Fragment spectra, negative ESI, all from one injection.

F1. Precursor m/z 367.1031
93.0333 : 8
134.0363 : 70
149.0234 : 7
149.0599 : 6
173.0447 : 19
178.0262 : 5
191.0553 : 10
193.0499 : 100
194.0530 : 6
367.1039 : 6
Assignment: Tentatively 3-O-Feruloylquinic acid, COc1cc(C=CC(=O)OC2CC(O)(C(=O)O)CC(O)C2O)ccc1O or a related isomer (C17H20O9, [M-H]-). This spectrum alone may not be enough to confirm it. (p = 0.56). CE 27.5.
Peaks: 367.1039 = C17H19O9- (precursor); 193.0499 = C10H9O4-; 173.0447 = C7H9O5-
Candidates for C17H20O9 [M-H]-, with the chance of each: 3-O-Feruloylquinic acid, COc1cc(C=CC(=O)OC2CC(O)(C(=O)O)CC(O)C2O)ccc1O: 0.26; 4-Feruloylquinic acid, COc1cc(C=CC(=O)OC2C(O)CC(O)(C(=O)O)CC2O)ccc1O: 0.18; COc1ccc(C=CC(=O)OC2C(O)CC(O)(C(=O)O)CC2O)cc1O: 0.09; COc1ccc(C=CC(=O)OC2CC(O)(C(=O)O)CC(O)C2O)cc1O: 0.06; Methyl chlorogenate, COC(=O)C1(O)CC(O)C(O)C(OC(=O)C=Cc2ccc(O)c(O)c2)C1: 0.05; none of these: 0.36

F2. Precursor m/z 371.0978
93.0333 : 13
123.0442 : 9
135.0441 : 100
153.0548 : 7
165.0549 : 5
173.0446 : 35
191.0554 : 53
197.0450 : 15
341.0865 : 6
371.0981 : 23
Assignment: Tentative composition C16H19O10-. This spectrum alone may not be enough to confirm it. CE 27.5.

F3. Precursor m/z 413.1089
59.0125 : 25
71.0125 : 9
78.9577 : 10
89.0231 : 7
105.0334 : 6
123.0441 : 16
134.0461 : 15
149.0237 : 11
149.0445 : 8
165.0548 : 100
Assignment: Ion C18H21O11-, likely [M-H]- of C18H22O11; structure open. CE 27.5.

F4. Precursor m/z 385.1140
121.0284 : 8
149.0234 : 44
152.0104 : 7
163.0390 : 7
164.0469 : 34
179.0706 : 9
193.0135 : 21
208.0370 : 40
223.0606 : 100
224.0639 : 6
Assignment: Tentative composition C17H21O10-. This spectrum alone may not be enough to confirm it. (p = 0.65). CE 27.5.
Peaks: 223.0606 = C11H11O5-; 208.0370 = C10H8O5-•; 193.0135 = C9H5O5-; 179.0706 = C10H11O3-

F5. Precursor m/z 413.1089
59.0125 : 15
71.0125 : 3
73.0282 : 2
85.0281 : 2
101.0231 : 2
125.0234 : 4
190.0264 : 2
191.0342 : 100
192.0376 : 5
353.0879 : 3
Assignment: Ranked ion formulas (unconfirmed): C20H18FN4O3S-, score 0.88. The first would be C20H19FN4O3S as [M-H]-. CE 27.5.

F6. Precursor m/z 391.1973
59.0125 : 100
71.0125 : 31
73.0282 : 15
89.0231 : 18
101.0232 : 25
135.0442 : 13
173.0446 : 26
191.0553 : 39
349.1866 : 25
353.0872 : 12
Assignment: Tentative composition C18H31O9-. This spectrum alone may not be enough to confirm it. CE 27.5.

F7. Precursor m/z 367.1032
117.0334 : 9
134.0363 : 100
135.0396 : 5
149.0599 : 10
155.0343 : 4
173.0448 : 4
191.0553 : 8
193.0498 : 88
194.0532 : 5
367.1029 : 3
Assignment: Tentative composition C17H19O9-. This spectrum alone may not be enough to confirm it. CE 27.5.

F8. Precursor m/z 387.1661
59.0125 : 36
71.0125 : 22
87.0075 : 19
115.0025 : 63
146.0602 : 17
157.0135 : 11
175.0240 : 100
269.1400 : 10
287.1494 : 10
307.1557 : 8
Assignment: Tentative composition C18H27O9-. This spectrum alone may not be enough to confirm it. CE 27.5.

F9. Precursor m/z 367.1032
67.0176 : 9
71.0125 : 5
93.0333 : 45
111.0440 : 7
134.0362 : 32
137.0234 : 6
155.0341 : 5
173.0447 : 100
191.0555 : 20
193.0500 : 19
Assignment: Tentatively 3-O-Feruloylquinic acid, COc1cc(C=CC(=O)OC2CC(O)(C(=O)O)CC(O)C2O)ccc1O or a related isomer (C17H20O9, [M-H]-). This spectrum alone may not be enough to confirm it. (p = 0.58). CE 27.5.
Peaks: 193.0500 = C10H9O4-; 191.0555 = C7H11O6-; 173.0447 = C7H9O5-
Candidates for C17H20O9 [M-H]-, with the chance of each: 3-O-Feruloylquinic acid, COc1cc(C=CC(=O)OC2CC(O)(C(=O)O)CC(O)C2O)ccc1O: 0.27; 4-Feruloylquinic acid, COc1cc(C=CC(=O)OC2C(O)CC(O)(C(=O)O)CC2O)ccc1O: 0.18; COc1ccc(C=CC(=O)OC2C(O)CC(O)(C(=O)O)CC2O)cc1O: 0.09; COc1ccc(C=CC(=O)OC2CC(O)(C(=O)O)CC(O)C2O)cc1O: 0.06; Methyl chlorogenate, COC(=O)C1(O)CC(O)C(O)C(OC(=O)C=Cc2ccc(O)c(O)c2)C1: 0.05; none of these: 0.35

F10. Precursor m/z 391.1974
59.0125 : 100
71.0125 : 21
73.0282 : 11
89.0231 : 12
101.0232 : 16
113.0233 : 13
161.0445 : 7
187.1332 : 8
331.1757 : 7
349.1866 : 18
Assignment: Tentative composition C18H31O9-. This spectrum alone may not be enough to confirm it. CE 27.5.

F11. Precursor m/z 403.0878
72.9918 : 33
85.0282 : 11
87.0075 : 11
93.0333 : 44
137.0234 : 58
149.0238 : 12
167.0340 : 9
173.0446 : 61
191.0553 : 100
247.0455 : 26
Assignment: Ion C16H19O12-, likely [M-H]- of C16H20O12; structure open. CE 27.5.

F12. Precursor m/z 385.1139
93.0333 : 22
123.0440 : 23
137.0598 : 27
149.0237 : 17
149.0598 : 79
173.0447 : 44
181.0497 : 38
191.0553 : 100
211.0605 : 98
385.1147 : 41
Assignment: Tentative composition C17H21O10-. (p = 0.83). CE 27.5.
Peaks: 385.1147 = C17H21O10- (precursor); 211.0605 = C10H11O5-; 191.0553 = C7H11O6-; 173.0447 = C7H9O5-; 149.0237 = C8H5O3-

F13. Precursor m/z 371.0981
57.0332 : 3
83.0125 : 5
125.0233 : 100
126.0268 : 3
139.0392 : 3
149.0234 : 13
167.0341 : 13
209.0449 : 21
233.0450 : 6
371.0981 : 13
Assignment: Ion C16H19O10-, likely [M-H]- of C16H20O10; structure open. CE 27.5.

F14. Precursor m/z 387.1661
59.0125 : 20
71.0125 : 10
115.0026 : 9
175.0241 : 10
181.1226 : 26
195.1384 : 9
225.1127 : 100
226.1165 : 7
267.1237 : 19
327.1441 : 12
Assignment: Tentative composition C18H27O9-. This spectrum alone may not be enough to confirm it. (p = 0.70). CE 27.5.
Peaks: 267.1237 = C14H19O5-; 225.1127 = C12H17O4-; 195.1384 = C12H19O2-; 181.1226 = C11H17O2-; 175.0241 = C6H7O6-

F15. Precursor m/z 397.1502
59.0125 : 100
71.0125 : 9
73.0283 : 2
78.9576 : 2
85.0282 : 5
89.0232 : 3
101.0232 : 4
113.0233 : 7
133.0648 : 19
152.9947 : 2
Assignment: Tentative composition C19H25O9-. CE 27.5.

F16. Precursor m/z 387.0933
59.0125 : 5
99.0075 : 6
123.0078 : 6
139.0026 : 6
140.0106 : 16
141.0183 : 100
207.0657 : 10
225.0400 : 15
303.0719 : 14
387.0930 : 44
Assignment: Ion C16H19O11-, likely [M-H]- of C16H20O11; structure open. CE 27.5.

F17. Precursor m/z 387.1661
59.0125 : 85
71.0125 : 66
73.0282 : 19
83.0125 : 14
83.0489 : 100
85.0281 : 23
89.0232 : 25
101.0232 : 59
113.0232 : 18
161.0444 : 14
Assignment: Tentative composition C18H27O9-. This spectrum alone may not be enough to confirm it. CE 27.5.

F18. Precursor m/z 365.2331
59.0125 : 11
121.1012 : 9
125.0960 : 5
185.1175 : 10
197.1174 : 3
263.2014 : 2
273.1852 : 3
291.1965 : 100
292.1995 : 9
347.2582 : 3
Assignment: Ranked ion formulas (unconfirmed): C21H33O5-, score 0.43. CE 27.5.

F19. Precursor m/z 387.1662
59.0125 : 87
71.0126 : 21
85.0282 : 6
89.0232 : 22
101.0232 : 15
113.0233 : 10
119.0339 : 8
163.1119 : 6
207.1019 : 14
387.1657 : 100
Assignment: Tentative composition C18H27O9-. This spectrum alone may not be enough to confirm it. CE 27.5.

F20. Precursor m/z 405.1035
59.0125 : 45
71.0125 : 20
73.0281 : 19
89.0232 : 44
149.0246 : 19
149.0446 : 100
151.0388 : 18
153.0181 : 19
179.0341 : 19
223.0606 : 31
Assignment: No confident match or formula. CE 27.5.

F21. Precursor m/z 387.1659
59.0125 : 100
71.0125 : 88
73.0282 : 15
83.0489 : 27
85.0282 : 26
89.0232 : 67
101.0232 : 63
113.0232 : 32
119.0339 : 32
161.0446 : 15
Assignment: Tentative composition C18H27O9-. This spectrum alone may not be enough to confirm it. CE 27.5.

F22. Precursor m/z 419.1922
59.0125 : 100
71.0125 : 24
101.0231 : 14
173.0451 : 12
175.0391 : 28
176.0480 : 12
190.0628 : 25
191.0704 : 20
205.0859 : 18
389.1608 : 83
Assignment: Tentative composition C19H31O10-. CE 27.5.

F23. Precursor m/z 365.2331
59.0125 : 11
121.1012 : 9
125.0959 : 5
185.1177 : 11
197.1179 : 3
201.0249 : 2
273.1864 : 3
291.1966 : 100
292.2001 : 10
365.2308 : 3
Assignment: Ranked ion formulas (unconfirmed): C21H33O5-, score 0.33. CE 27.5.

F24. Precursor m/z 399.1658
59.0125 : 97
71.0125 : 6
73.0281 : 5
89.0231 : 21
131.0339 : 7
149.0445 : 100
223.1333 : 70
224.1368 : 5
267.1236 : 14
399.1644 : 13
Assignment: Neutral losses: C5H8O4 to 267.1236, C6H8O6 to 223.1333. CE 27.5.

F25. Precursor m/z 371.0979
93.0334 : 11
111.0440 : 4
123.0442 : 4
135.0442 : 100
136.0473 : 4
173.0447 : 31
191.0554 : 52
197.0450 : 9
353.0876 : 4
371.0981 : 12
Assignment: Tentative composition C16H19O10-. This spectrum alone may not be enough to confirm it. CE 27.5.

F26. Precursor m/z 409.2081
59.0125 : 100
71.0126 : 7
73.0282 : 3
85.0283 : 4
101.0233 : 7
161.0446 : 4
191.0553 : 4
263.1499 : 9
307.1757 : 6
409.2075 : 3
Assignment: Tentative composition C18H33O10-. This spectrum alone may not be enough to confirm it. CE 27.5.

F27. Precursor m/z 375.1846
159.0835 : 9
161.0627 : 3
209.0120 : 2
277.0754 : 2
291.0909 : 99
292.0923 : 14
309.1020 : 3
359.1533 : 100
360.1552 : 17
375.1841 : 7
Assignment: Ranked ion formulas (unconfirmed): C20H28N2O3P-, score 0.17. CE 27.5.

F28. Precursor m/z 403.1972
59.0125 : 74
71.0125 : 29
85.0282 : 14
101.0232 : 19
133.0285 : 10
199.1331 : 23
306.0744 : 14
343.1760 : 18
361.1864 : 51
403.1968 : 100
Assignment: Tentative composition C19H31O9-. This spectrum alone may not be enough to confirm it. CE 27.5.

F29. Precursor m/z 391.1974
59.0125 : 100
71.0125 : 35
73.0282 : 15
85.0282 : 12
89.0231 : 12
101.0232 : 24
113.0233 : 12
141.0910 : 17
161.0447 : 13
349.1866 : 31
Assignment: Tentative composition C18H31O9-. This spectrum alone may not be enough to confirm it. CE 27.5.

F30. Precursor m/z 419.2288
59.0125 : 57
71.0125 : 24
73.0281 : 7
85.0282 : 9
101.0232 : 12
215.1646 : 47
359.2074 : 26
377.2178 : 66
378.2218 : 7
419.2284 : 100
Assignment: Neutral losses: C2H2O to 377.2178, C2H4O2 to 359.2074. CE 27.5.

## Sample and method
Species named by the depositors: Hemerocallis fulva
Acquired on: Q Exactive
Study: Reference metabolome of Hemerocallis fulva, several tissues, redundant spectra removed
